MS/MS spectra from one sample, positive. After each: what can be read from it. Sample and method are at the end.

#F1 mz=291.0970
++ (4–15 %):
291.0988 [precursor], 201.1022 [C12H13N2O+ (loss of C2H2O4)], 200.0705 [C12H10NO2+ (loss of C2H5NO3)], 169.0757 [C11H9N2+ (loss of C3H6O5)], 160.0755 [C10H10NO+ (loss of C4H5NO4)], 158.0834, 157.0759 [C10H9N2+ (loss of C4H6O5)], 147.0437 [C9H7O2+ (loss of C5H8N2O3)], 144.0810 [C10H10N+ (loss of C4H5NO5)], 142.0653 [C10H8N+ (loss of C4H7NO5)], 139.0390 [C7H7O3+ (loss of C7H8N2O2)], 133.1012 [C10H13+ (loss of C4H2N2O5)], 129.0544 [C6H9O3+ (loss of C8H6N2O2)], 121.1012, 118.0653 [C8H8N+ (loss of C6H7NO5)], 115.0544 [C9H7+ (loss of C5H8N2O5)], 109.0285 [C6H5O2+ (loss of C8H10N2O3)], 107.0857 [C8H11+ (loss of C6H4N2O5)], 105.0700 [C8H9+ (loss of C6H6N2O5)], 93.0704 [C7H9+ (loss of C7H6N2O5)], 91.0546 [C7H7+], 81.0703 [C6H9+], 81.0341 [C5H5O+], 69.0342 [C4H5O+], 59.0500 [C3H7O+]
+++ (15–50 %):
273.0863 [C14H13N2O4+ (loss of H2O)], 227.0812 [C13H11N2O2+ (loss of CH2O2 + H2O)], 188.0704 [C11H10NO2+ (loss of C3H5NO3)], 185.0706 [C11H9N2O+ (loss of C3H6O4)], 184.0755 [C12H10NO+ (loss of C2H5NO4)], 170.0598 [C11H8NO+ (loss of C3H7NO4)], 146.0599 [C9H8NO+ (loss of C5H7NO4)], 132.0807 [C9H10N+ (loss of C5H5NO5)]
++++ (> 50 %):
245.0917 [C13H13N2O3+ (loss of CH2O2)], 159.0915 [C10H11N2+ (loss of C4H4O5)], 130.0650 [C9H8N+ (loss of C5H7NO5)]
Annotation: [M+H]+ of C14H14N2O5; best candidate, uncertain: Malonyltryptophan, O=C(O)CC(=O)NC(Cc1c[nH]c2ccccc12)C(=O)O. Collision energy 27.5.
Ranked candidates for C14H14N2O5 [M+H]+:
  Malonyltryptophan, O=C(O)CC(=O)NC(Cc1c[nH]c2ccccc12)C(=O)O 0.67
  not listed 0.33

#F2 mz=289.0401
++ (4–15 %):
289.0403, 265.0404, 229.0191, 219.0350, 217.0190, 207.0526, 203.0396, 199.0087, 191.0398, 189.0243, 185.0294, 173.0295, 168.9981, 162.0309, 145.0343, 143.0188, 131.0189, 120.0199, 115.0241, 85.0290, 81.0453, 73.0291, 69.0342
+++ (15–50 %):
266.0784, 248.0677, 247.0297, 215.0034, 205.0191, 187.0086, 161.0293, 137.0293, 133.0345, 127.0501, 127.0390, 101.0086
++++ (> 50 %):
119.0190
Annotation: Neutral losses: C2H2O to 247.0297, C2H4O2 to 229.0191. Small ions: 85.0290 C4H5O2+, 81.0453 C4H5N2+. Collision energy 27.5.

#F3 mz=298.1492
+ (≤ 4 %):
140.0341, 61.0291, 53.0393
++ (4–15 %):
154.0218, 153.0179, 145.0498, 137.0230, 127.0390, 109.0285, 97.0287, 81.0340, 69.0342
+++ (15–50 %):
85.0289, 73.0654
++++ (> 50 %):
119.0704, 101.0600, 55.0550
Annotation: Small ions: 119.0704 C5H11O3+, 101.0600 C5H9O2+, 97.0287 C5H5O2+, 85.0289 C4H5O2+, 81.0340 C5H5O+. Collision energy 27.5.

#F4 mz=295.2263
++ (4–15 %):
259.2057 [C18H27O+ (loss of 2 H2O)], 163.1115 [C11H15O+ (loss of C7H16O2)], 161.1323 [C12H17+ (loss of C6H14O3)], 149.1323 [C11H17+ (loss of C7H14O3)], 147.1166 [C11H15+ (loss of C7H16O3)], 137.0957 [C9H13O+ (loss of C9H18O2)], 133.1010 [C10H13+ (loss of C8H18O3)], 131.0855 [C10H11+ (loss of C8H20O3)], 125.0959 [C8H13O+ (loss of C10H18O2)], 119.0857 [C9H11+ (loss of C9H20O3)], 107.0490 [C7H7O+ (loss of C11H24O2)], 97.1015 [C7H13+ (loss of C11H18O3)], 97.0651 [C6H9O+ (loss of C12H22O2)], 95.0495 [C6H7O+], 83.0861 [C6H11+], 83.0497 [C5H7O+], 81.0340 [C5H5O+], 57.0707 [C4H9+]
+++ (15–50 %):
151.1116 [C10H15O+ (loss of C8H16O2)], 135.1167 [C10H15+ (loss of C8H16O3)], 121.1012 [C9H13+ (loss of C9H18O3)], 109.1013 [C8H13+ (loss of C10H18O3)], 107.0857 [C8H11+ (loss of C10H20O3)], 105.0701 [C8H9+ (loss of C10H22O3)], 99.0808 [C6H11O+ (loss of C12H20O2)], 95.0859 [C7H11+], 91.0547 [C7H7+], 79.0548 [C6H7+], 71.0862 [C5H11+], 69.0705 [C5H9+], 55.0550 [C4H7+]
++++ (> 50 %):
277.2159 [C18H29O2+ (loss of H2O)], 179.1428 [C12H19O+ (loss of C6H12O2)], 93.0703 [C7H9+], 81.0704 [C6H9+], 67.0549 [C5H7+]
Annotation: Tentatively the lipid FA 18:3;O (C18H30O3, [M+H]+). Collision energy 27.5.

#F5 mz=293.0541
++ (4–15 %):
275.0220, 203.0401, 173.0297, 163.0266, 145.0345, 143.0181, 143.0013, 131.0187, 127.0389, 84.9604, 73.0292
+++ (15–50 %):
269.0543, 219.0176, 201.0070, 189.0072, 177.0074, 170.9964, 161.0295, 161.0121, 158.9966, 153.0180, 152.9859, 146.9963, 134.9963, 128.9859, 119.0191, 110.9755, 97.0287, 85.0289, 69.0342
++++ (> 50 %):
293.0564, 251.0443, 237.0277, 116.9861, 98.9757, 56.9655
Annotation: Reads as calcium adduct ion (CaC9H17O8+). Collision energy 27.5.

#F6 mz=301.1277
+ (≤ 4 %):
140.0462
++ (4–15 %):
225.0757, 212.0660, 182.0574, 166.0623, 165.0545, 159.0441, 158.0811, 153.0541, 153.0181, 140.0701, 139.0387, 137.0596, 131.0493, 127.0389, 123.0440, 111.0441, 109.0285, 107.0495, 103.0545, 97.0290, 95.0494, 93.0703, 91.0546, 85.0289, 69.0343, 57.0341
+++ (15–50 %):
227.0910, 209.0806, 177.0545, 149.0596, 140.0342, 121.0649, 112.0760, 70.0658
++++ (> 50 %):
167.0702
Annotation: Neutral losses: C6H12O6 to 121.0649. Small ions: 140.0342 C6H6NO3+, 139.0387 C7H7O3+, 127.0389 C6H7O3+, 121.0649 C8H9O+, 112.0760 C6H10NO+, 109.0285 C6H5O2+, 107.0495 C7H7O+, 103.0545 C8H7+, 97.0290 C5H5O2+, 95.0494 C6H7O+, 93.0703 C7H9+, 91.0546 C7H7+, 85.0289 C4H5O2+. Collision energy 27.5.

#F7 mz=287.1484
+ (≤ 4 %):
193.0857, 180.0779, 154.0623, 152.0466, 133.0648, 131.0490, 124.0517, 123.0441, 95.0494, 91.0546, 57.0341
++ (4–15 %):
211.0965 [C11H15O4+ (loss of C3H8O2)], 135.0803 [C9H11O+ (loss of C5H12O5)], 105.0701 [C8H9+ (loss of C6H14O6)], 103.0546 [C8H7+ (loss of C6H16O6)], 79.0546 [C6H7+]
+++ (15–50 %):
213.1118 [C11H17O4+ (loss of C3H6O2)], 195.1015 [C11H15O3+ (loss of C3H8O3)], 163.0752
++++ (> 50 %):
167.0701 [C9H11O3+ (loss of C5H12O3)], 107.0494 [C7H7O+ (loss of C7H16O5)]
Annotation: [M+H]+ of C14H22O6; best candidate, uncertain: COc1cc(CCCO)cc(OC)c1OC(CO)CO. Collision energy 27.5.
Ranked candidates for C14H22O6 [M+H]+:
  COc1cc(CCCO)cc(OC)c1OC(CO)CO 0.67
  not listed 0.33

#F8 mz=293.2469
+ (≤ 4 %):
187.1478, 163.1113, 137.0960, 97.0651
++ (4–15 %):
275.2003, 261.2216 [C18H29O+ (loss of CH4O)], 243.2108 [C18H27+ (loss of CH6O2)], 177.1273 [C12H17O+ (loss of C7H16O)], 173.1326, 163.1482 [C12H19+ (loss of C7H14O2)], 159.1170 [C12H15+ (loss of C7H18O2)], 151.1480 [C11H19+ (loss of C8H14O2)], 149.1320 [C11H17+ (loss of C8H16O2)], 147.1170 [C11H15+ (loss of C8H18O2)], 145.1007 [C11H13+ (loss of C8H20O2)], 137.1323 [C10H17+ (loss of C9H16O2)], 135.1171 [C10H15+ (loss of C9H18O2)], 133.1009 [C10H13+ (loss of C9H20O2)], 131.0855 [C10H11+ (loss of C9H22O2)], 121.1012 [C9H13+ (loss of C10H20O2)], 119.0856 [C9H11+ (loss of C10H22O2)], 107.0858 [C8H11+ (loss of C11H22O2)], 105.0702 [C8H9+ (loss of C11H24O2)], 97.1015 [C7H13+ (loss of C12H20O2)], 93.0703 [C7H9+], 91.0547 [C7H7+], 83.0861 [C6H11+], 79.0548 [C6H7+], 69.0706 [C5H9+], 55.0550 [C4H7+]
+++ (15–50 %):
293.2476 [precursor], 123.1170 [C9H15+ (loss of C10H18O2)], 109.1014 [C8H13+ (loss of C11H20O2)]
++++ (> 50 %):
95.0860 [C7H11+ (loss of C12H22O2)], 81.0705 [C6H9+], 67.0550 [C5H7+]
Annotation: Tentatively the lipid FA 18:3 methyl ester (C19H32O2, [M+H]+). Collision energy 27.5.

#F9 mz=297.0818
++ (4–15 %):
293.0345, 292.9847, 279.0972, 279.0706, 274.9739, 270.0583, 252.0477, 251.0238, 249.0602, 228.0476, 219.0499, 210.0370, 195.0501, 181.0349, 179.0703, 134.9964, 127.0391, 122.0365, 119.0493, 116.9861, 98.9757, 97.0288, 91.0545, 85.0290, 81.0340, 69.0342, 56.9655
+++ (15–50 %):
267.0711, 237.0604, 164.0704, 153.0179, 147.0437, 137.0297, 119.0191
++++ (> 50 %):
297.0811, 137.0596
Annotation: Neutral losses: CH2O to 267.0711, C2H4O2 to 237.0604. Small ions: 97.0288 C5H5O2+, 85.0290 C4H5O2+. Collision energy 27.5.

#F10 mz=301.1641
++ (4–15 %):
200.1408, 199.1324 [C11H19O3+ (loss of C4H6O3)], 147.1167 [C11H15+ (loss of C4H10O6)], 133.1011 [C10H13+ (loss of C5H12O6)], 123.0804 [C8H11O+ (loss of C7H14O5)], 119.0858 [C9H11+ (loss of C6H14O6)], 105.0702 [C8H9+ (loss of C7H16O6)], 98.0731, 97.0653 [C6H9O+], 95.0859 [C7H11+], 95.0496 [C6H7O+], 83.0861 [C6H11+], 82.0420, 81.0341 [C5H5O+], 69.0706 [C5H9+]
+++ (15–50 %):
227.1275 [C12H19O4+ (loss of C3H6O2)], 189.1119 [C9H17O4+ (loss of C6H8O2)], 171.1014 [C9H15O3+ (loss of C6H10O3)], 157.0859 [C8H13O3+ (loss of C7H12O3)], 143.0701 [C7H11O3+ (loss of C8H14O3)], 125.0962 [C8H13O+ (loss of C7H12O5)], 116.0470, 107.0858 [C8H11+ (loss of C7H14O6)], 97.1016 [C7H13+], 93.0703 [C7H9+], 91.0547 [C7H7+], 83.0497 [C5H7O+], 81.0705 [C6H9+], 79.0549 [C6H7+], 73.0291 [C3H5O2+], 67.0550 [C5H7+], 57.0343 [C3H5O+], 55.0550 [C4H7+], 55.0186 [C3H3O+]
++++ (> 50 %):
301.1642 [precursor], 129.0546 [C6H9O3+ (loss of C9H16O3)]
Annotation: Ion C15H25O6+, likely [M+H]+ of C15H24O6; structure open. Collision energy 27.5.
Ranked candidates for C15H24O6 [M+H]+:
  bis(oxiran-2-ylmethyl) nonanedioate, O=C(CCCCCCCC(=O)OCC1CO1)OCC1CO1 0.49
  2-[[2,3-bis(oxiran-2-ylmethoxy)cyclohexyl]oxymethyl]oxirane, C1CC(OCC2CO2)C(OCC2CO2)C(OCC2CO2)C1 0.05
  not listed 0.46

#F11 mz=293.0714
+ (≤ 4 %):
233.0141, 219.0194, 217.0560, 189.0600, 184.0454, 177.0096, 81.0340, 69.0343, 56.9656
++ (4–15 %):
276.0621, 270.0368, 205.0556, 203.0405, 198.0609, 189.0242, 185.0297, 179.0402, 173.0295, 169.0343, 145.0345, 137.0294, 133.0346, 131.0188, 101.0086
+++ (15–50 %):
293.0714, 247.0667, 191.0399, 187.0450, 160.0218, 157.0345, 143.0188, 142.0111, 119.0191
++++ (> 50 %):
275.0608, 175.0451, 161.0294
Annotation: Neutral losses: H2O to 275.0608, CH2O2 to 247.0667, C5H8O4 to 161.0294. Collision energy 27.5.

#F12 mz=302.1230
+ (≤ 4 %):
302.1240 [precursor], 236.0915, 218.0807, 178.0861, 141.0739, 113.0599, 103.0392, 61.0291
++ (4–15 %):
248.0916 [C13H14NO4+ (loss of 3 H2O)], 206.0810 [C11H12NO3+ (loss of C2H8O4)], 154.0861 [C8H12NO2+ (loss of C5H8O5)], 145.0494 [C6H9O4+ (loss of C7H11NO3)], 127.0391 [C6H7O3+ (loss of C7H13NO4)], 109.0287 [C6H5O2+ (loss of C7H15NO5)], 81.0341 [C5H5O+], 69.0706 [C5H9+], 69.0342 [C4H5O+]
+++ (15–50 %):
112.0760 [C6H10NO+ (loss of C7H10O6)], 97.0288 [C5H5O2+], 95.0496 [C6H7O+], 85.0290 [C4H5O2+], 67.0550 [C5H7+]
++++ (> 50 %):
182.0812 [C9H12NO3+ (loss of C4H8O4)], 140.0705 [C7H10NO2+ (loss of C6H10O5)]
Annotation: Ion C13H20NO7+, likely [M+H]+ of C13H19NO7; structure open. Collision energy 27.5.
Ranked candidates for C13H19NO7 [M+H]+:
  CCC1=C(C)C(=O)N(C2OC(CO)C(O)C(O)C2O)C1=O 0.39
  not listed 0.61

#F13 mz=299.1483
++ (4–15 %):
243.1225 [C12H19O5+ (loss of C3H4O)], 207.1009 [C12H15O3+ (loss of C3H8O3)], 197.1170 [C11H17O3+ (loss of C4H6O3)], 171.0799 [C12H11O+ (loss of C3H12O5)], 143.0852 [C11H11+ (loss of C4H12O6)], 121.0650 [C8H9O+ (loss of C7H14O5)], 111.0807 [C7H11O+ (loss of C8H12O5)], 109.1014 [C8H13+ (loss of C7H10O6)], 107.0858 [C8H11+ (loss of C7H12O6)], 107.0493 [C7H7O+ (loss of C8H16O5)], 97.0649 [C6H9O+], 97.0288 [C5H5O2+], 95.0858 [C7H11+], 95.0493 [C6H7O+], 81.0341 [C5H5O+], 69.0706 [C5H9+], 53.0030 [C3HO+]
+++ (15–50 %):
225.1118 [C12H17O4+ (loss of C3H6O2)], 189.0908 [C12H13O2+ (loss of C3H10O4)], 179.1067 [C11H15O2+ (loss of C4H8O4)], 161.0960 [C11H13O+ (loss of C4H10O5)], 151.1117 [C10H15O+ (loss of C5H8O5)], 119.0858 [C9H11+ (loss of C6H12O6)], 109.0286 [C6H5O2+ (loss of C9H18O4)], 105.0702 [C8H9+ (loss of C7H14O6)], 99.0080 [C4H3O3+], 93.0703 [C7H9+], 91.0547 [C7H7+], 83.0861 [C6H11+], 81.0704 [C6H9+], 79.0549 [C6H7+], 67.0550 [C5H7+], 57.0343 [C3H5O+], 55.0550 [C4H7+]
++++ (> 50 %):
299.1486 [precursor], 133.1011 [C10H13+ (loss of C5H10O6)]
Annotation: Ion C15H23O6+, likely [M+H]+ of C15H22O6; structure open. Collision energy 27.5.

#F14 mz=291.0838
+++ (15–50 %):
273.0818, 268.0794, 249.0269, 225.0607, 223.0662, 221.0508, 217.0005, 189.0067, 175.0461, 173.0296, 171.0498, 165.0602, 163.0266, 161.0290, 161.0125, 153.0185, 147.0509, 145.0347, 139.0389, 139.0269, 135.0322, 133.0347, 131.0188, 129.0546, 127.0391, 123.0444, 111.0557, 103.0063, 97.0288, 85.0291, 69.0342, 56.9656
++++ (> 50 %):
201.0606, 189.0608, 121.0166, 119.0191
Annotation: Small ions: 139.0389 C7H7O3+, 129.0546 C6H9O3+, 127.0391 C6H7O3+, 123.0444 C7H7O2+, 111.0557 C5H7N2O+, 97.0288 C5H5O2+, 85.0291 C4H5O2+. Collision energy 27.5.

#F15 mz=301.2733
++ (4–15 %):
254.0577, 79.0548 [C6H7+]
+++ (15–50 %):
283.2629 [C18H35O2+ (loss of H2O)], 270.0875, 265.2525 [C18H33O+ (loss of 2 H2O)], 255.0652, 247.2417 [C18H31+ (loss of 3 H2O)], 227.0689, 213.0906, 198.0672, 195.0801, 191.1795, 181.0644, 177.1635, 165.1635 [C12H21+ (loss of C6H16O3)], 165.0698, 153.0695, 149.1322 [C11H17+ (loss of C7H20O3)], 137.1323 [C10H17+ (loss of C8H20O3)], 135.1165 [C10H15+ (loss of C8H22O3)], 123.1168 [C9H15+ (loss of C9H22O3)], 121.1012 [C9H13+ (loss of C9H24O3)], 107.0858 [C8H11+ (loss of C10H26O3)], 97.1016 [C7H13+], 93.0702 [C7H9+], 91.0548 [C7H7+], 83.0860 [C6H11+], 67.0549 [C5H7+], 55.0550 [C4H7+]
++++ (> 50 %):
269.0805, 241.0857, 226.0621, 109.1014 [C8H13+ (loss of C10H24O3)], 95.0859 [C7H11+], 81.0704 [C6H9+], 69.0706 [C5H9+]
Annotation: Ion C18H37O3+, likely [M+H]+ of C18H36O3; structure open. Collision energy 27.5.

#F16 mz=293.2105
++ (4–15 %):
257.1894 [C18H25O+ (loss of 2 H2O)], 209.1163, 189.1117, 173.0596, 149.0959 [C10H13O+ (loss of C8H16O2)], 147.1165 [C11H15+ (loss of C7H14O3)], 145.1011 [C11H13+ (loss of C7H16O3)], 133.1012 [C10H13+ (loss of C8H16O3)], 131.0855 [C10H11+ (loss of C8H18O3)], 125.0962 [C8H13O+ (loss of C10H16O2)], 121.1011 [C9H13+ (loss of C9H16O3)], 119.0855 [C9H11+ (loss of C9H18O3)], 109.1016 [C8H13+ (loss of C10H16O3)], 97.1016 [C7H13+ (loss of C11H16O3)], 95.0860 [C7H11+ (loss of C11H18O3)], 95.0497 [C6H7O+ (loss of C12H22O2)], 83.0861 [C6H11+], 69.0706 [C5H9+], 57.0706 [C4H9+]
+++ (15–50 %):
293.2101 [precursor], 275.1279, 237.1119, 203.0700, 105.0702 [C8H9+ (loss of C10H20O3)], 97.0652 [C6H9O+ (loss of C12H20O2)], 93.0703 [C7H9+], 91.0547 [C7H7+], 81.0705 [C6H9+], 79.0548 [C6H7+], 67.0550 [C5H7+], 55.0551 [C4H7+], 55.0186 [C3H3O+]
++++ (> 50 %):
275.2002 [C18H27O2+ (loss of H2O)], 221.0806, 137.0596 [C8H9O2+ (loss of C10H20O)], 107.0858 [C8H11+ (loss of C10H18O3)]
Annotation: Tentatively the lipid FA 18:4;O (C18H28O3, [M+H]+). Collision energy 27.5.

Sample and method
Study organism: Quercus aliena var. acutiserrata
Mass spectrometer: Q Exactive
Project: Reference metabolome of Quercus aliena var. acutiserrata, several tissues, redundant spectra removed
